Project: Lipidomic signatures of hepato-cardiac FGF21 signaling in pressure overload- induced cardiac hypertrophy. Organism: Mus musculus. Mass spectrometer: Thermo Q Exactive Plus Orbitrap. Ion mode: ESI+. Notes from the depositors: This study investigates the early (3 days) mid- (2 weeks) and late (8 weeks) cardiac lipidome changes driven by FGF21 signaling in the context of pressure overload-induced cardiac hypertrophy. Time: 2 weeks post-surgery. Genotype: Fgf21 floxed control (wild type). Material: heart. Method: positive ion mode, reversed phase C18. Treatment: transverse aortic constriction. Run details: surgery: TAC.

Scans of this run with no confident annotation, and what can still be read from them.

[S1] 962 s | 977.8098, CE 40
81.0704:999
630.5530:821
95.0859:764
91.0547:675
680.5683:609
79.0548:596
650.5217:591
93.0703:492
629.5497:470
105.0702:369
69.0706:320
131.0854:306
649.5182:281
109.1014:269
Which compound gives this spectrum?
By mass alone: 131.0854 C10H11+, 109.1014 C8H13+, 105.0702 C8H9+, 95.0859 C7H11+, 93.0703 C7H9+, 91.0547 C7H7+, 81.0704 C6H9+, 79.0548 C6H7+, 69.0706 C5H9+. Possible markers: 91.0547 (benzyl or tropylium). Formula: undetermined. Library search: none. The spectrum may be mixed.

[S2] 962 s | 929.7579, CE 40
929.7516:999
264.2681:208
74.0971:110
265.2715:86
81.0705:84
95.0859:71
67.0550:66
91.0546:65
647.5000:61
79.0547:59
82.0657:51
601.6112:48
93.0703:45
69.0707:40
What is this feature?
By mass alone: 95.0859 C7H11+, 93.0703 C7H9+, 91.0546 C7H7+, 82.0657 C5H8N+, 81.0705 C6H9+, 79.0547 C6H7+, 74.0971 C4H12N+, 69.0707 C5H9+, 67.0550 C5H7+. Possible markers: 91.0546 (benzyl or tropylium). Formula: undetermined. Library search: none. The spectrum may be mixed.

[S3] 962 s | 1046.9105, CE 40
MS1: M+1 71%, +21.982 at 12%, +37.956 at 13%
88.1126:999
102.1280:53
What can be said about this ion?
Tentative composition C68H120NO6+. Likely class: Glycerolipids.

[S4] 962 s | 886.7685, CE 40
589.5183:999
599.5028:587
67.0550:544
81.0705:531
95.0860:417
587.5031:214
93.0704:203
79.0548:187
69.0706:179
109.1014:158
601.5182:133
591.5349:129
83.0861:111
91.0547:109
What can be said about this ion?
By mass alone: 109.1014 C8H13+, 95.0860 C7H11+, 93.0704 C7H9+, 91.0547 C7H7+, 83.0861 C6H11+, 81.0705 C6H9+, 79.0548 C6H7+, 69.0706 C5H9+, 67.0550 C5H7+. Formula: undetermined. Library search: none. The spectrum may be mixed.

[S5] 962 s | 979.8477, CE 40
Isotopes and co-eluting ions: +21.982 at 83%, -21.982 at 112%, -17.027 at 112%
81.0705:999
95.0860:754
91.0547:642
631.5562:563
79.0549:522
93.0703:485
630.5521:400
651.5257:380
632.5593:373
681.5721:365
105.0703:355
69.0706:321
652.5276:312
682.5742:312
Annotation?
The ion is C63H112NO6+. Likely class: Glycerolipids. What was isolated is the M+1 isotope of that ion.

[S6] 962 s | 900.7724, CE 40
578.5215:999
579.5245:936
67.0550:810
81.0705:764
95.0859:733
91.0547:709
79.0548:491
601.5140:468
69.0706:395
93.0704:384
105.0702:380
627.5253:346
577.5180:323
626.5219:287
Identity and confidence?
By mass alone: 105.0702 C8H9+, 95.0859 C7H11+, 93.0704 C7H9+, 91.0547 C7H7+, 81.0705 C6H9+, 79.0548 C6H7+, 69.0706 C5H9+, 67.0550 C5H7+. Possible markers: 91.0547 (benzyl or tropylium). Formula: undetermined. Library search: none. The spectrum may be mixed.

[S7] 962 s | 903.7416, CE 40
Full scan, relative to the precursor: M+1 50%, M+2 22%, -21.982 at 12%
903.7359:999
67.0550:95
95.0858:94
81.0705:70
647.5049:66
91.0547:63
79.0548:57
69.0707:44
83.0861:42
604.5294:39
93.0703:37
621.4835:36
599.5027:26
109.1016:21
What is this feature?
By mass alone: 109.1016 C8H13+, 95.0858 C7H11+, 93.0703 C7H9+, 91.0547 C7H7+, 83.0861 C6H11+, 81.0705 C6H9+, 79.0548 C6H7+, 69.0707 C5H9+, 67.0550 C5H7+. Possible markers: 91.0547 (benzyl or tropylium). Formula: undetermined. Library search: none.

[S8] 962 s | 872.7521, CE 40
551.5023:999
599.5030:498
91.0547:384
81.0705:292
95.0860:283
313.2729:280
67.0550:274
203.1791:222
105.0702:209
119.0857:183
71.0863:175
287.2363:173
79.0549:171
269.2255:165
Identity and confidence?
By mass alone: 119.0857 C9H11+, 105.0702 C8H9+, 95.0860 C7H11+, 91.0547 C7H7+, 81.0705 C6H9+, 79.0549 C6H7+, 71.0863 C5H11+, 67.0550 C5H7+. Possible markers: 91.0547 (benzyl or tropylium). Formula: undetermined. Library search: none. The spectrum may be mixed.

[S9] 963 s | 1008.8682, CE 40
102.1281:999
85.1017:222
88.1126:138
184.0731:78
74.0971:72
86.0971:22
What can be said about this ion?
By mass alone: 102.1281 C6H16N+, 88.1126 C5H14N+, 85.1017 C6H13+, 74.0971 C4H12N+. Formula: undetermined. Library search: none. The spectrum may be mixed.

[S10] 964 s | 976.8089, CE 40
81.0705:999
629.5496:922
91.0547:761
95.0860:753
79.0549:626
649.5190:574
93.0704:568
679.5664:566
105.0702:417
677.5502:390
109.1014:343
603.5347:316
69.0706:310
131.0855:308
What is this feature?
By mass alone: 131.0855 C10H11+, 109.1014 C8H13+, 105.0702 C8H9+, 95.0860 C7H11+, 93.0704 C7H9+, 91.0547 C7H7+, 81.0705 C6H9+, 79.0549 C6H7+, 69.0706 C5H9+. Possible markers: 91.0547 (benzyl or tropylium). Formula: undetermined. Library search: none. The spectrum may be mixed.

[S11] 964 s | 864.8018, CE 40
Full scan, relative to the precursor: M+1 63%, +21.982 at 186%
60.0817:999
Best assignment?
Tentative composition C54H106NO6+. A better scan would help confirm this.
Fragment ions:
60.0817: C3H10N+

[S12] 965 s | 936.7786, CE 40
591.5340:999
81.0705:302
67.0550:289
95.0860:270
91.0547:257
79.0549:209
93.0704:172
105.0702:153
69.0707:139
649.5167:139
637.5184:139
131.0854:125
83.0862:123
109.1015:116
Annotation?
By mass alone: 131.0854 C10H11+, 109.1015 C8H13+, 105.0702 C8H9+, 95.0860 C7H11+, 93.0704 C7H9+, 91.0547 C7H7+, 83.0862 C6H11+, 81.0705 C6H9+, 79.0549 C6H7+, 69.0707 C5H9+, 67.0550 C5H7+. Possible markers: 91.0547 (benzyl or tropylium). Formula: undetermined. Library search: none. The spectrum may be mixed.

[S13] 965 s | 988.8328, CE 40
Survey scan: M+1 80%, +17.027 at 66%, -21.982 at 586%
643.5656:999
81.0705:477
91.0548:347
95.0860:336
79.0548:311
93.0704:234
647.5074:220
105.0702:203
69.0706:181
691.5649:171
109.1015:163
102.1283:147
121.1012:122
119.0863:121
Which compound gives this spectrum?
Tentative composition C64H110NO6+.
Fragment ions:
69.0706: C5H9+
79.0548: C6H7+
81.0705: C6H9+
91.0548: C7H7+
93.0704: C7H9+
95.0860: C7H11+
105.0702: C8H9+
109.1015: C8H13+
119.0863: C9H11+
121.1012: C9H13+
643.5656: C42H75O4+
647.5074: C43H67O4+
691.5649: C46H75O4+

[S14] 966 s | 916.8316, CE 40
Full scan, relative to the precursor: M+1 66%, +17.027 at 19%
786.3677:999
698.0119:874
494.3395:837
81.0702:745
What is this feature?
Tentative composition C58H110NO6+. Much of the strong signal is not assigned to this ion.

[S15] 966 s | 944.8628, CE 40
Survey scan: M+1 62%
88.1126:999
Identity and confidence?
Tentative composition C60H114NO6+.
